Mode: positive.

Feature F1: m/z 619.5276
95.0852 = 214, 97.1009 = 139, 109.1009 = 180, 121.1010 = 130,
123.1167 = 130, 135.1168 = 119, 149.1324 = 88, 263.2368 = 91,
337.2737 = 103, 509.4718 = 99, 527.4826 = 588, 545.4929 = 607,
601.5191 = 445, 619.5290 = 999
Likely formula C39H70O5 ([M+H]+, ion C39H71O5+). Eluted at 22.4 min.
Fragment ions: 95.0852 C7H11+; 97.1009 C7H13+; 109.1009 C8H13+; 121.1010 C9H13+; 123.1167 C9H15+; 135.1168 C10H15+; 149.1324 C11H17+; 263.2368 C18H31O+; 337.2737 C21H37O3+; 509.4718 C36H61O+ (C3H10O4 lost); 527.4826 C36H63O2+ (C3H8O3 lost); 545.4929 C36H65O3+ (C3H6O2 lost); 601.5191 C39H69O4+ (H2O lost); 619.5290 C39H71O5+ precursor

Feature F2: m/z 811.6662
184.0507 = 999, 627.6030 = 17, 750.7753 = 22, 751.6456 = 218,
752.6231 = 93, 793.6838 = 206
Probably SM 42:3;O2, C47H91N2O6P, as [M+H]+. This scan alone may not settle the call. Eluted at 22.4 min.
Fragment ions: 184.0507 C12H8O2+•; 751.6456 C45H88N2O4P+ (C2H4O2 lost)

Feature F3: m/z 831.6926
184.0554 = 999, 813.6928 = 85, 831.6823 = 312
Best ion formula, uncertain: C47H96N2O7P+. This scan alone may not settle the call. Some main peaks are unassigned, so the spectrum may be mixed. Eluted at 22.5 min.

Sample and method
Organism or sample type: Homo sapiens
Acquired on: LTQ Velos ETD
Method: LC-MS/MS lipidomics, positive mode
Clinical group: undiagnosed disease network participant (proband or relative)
Material: blood plasma
Data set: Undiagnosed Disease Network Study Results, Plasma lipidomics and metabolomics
